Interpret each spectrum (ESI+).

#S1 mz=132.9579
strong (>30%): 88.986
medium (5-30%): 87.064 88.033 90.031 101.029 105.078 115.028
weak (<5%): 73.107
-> Likely inorganic or metal-containing ion. This scan alone may not settle the call. (p = 0.68). Retention 7.7 min.

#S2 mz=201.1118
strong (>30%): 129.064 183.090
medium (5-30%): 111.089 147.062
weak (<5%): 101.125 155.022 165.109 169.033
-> Best ion formula, uncertain: C10H17O4+. This scan alone may not settle the call. Much of the strong signal is not assigned to this ion. Retention 7.6 min.

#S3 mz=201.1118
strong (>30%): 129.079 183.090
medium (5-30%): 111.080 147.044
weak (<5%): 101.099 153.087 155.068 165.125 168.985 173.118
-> Best ion formula, uncertain: C10H17O4+. This scan alone may not settle the call. Much of the strong signal is not assigned to this ion. Retention 7.7 min.

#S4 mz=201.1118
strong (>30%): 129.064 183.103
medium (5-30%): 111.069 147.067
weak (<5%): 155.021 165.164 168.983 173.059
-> Best ion formula, uncertain: C10H17O4+. This scan alone may not settle the call. Much of the strong signal is not assigned to this ion. Retention 7.7 min.

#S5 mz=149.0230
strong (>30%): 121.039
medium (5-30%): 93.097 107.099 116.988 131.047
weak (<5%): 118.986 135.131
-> Best ion formula, uncertain: C8H5O3+. This scan alone may not settle the call. Much of the strong signal is not assigned to this ion. Retention 7.8 min.

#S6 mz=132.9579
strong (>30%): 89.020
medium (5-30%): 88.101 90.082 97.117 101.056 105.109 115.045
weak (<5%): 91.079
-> Likely inorganic or metal-containing ion. This scan alone may not settle the call. (p = 0.64). Retention 7.7 min.

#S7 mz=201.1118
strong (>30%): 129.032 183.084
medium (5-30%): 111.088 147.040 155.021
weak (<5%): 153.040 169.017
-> Best ion formula, uncertain: C10H17O4+. This scan alone may not settle the call. Much of the strong signal is not assigned to this ion. Retention 7.7 min.

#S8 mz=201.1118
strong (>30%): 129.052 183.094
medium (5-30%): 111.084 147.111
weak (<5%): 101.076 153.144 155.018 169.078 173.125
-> Best ion formula, uncertain: C10H17O4+. This scan alone may not settle the call. Much of the strong signal is not assigned to this ion. Retention 7.7 min.

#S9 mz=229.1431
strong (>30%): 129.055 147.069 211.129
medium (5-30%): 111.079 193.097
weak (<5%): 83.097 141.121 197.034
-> Best ion formula, uncertain: C12H21O4+. This scan alone may not settle the call. Retention 7.8 min.

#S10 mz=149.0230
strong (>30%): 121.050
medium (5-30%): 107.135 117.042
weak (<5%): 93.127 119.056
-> Best ion formula, uncertain: C8H5O3+. This scan alone may not settle the call. Much of the strong signal is not assigned to this ion. Retention 7.7 min.

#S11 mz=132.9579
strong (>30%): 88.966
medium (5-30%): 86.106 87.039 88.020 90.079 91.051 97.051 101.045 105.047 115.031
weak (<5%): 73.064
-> Likely inorganic or metal-containing ion. This scan alone may not settle the call. (p = 0.67). Retention 7.7 min.

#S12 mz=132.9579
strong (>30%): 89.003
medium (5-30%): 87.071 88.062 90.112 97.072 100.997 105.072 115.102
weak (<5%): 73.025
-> Likely inorganic or metal-containing ion. This scan alone may not settle the call. (p = 0.71). Retention 7.6 min.

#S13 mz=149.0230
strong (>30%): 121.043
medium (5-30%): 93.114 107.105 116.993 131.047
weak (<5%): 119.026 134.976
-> Best ion formula, uncertain: C8H5O3+. This scan alone may not settle the call. Much of the strong signal is not assigned to this ion. Retention 7.7 min.

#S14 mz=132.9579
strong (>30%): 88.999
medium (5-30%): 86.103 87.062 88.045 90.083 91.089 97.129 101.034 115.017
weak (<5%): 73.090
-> Likely inorganic or metal-containing ion. This scan alone may not settle the call. (p = 0.65). Retention 7.7 min.

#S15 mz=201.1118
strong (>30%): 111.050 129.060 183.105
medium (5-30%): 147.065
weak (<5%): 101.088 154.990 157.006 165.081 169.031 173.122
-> Best ion formula, uncertain: C10H17O4+. This scan alone may not settle the call. Much of the strong signal is not assigned to this ion. Retention 7.7 min.

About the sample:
Species: Homo sapiens
Instrument: LTQ Orbitrap Velos (Thermo Scientific)
Preparation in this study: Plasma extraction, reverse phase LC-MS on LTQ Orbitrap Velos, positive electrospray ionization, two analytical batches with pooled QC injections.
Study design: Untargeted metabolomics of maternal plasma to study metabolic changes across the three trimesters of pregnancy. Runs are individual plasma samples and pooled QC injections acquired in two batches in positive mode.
Material: maternal plasma
Data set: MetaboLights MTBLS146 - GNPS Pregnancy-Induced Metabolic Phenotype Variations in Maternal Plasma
Tags: Homo sapiens
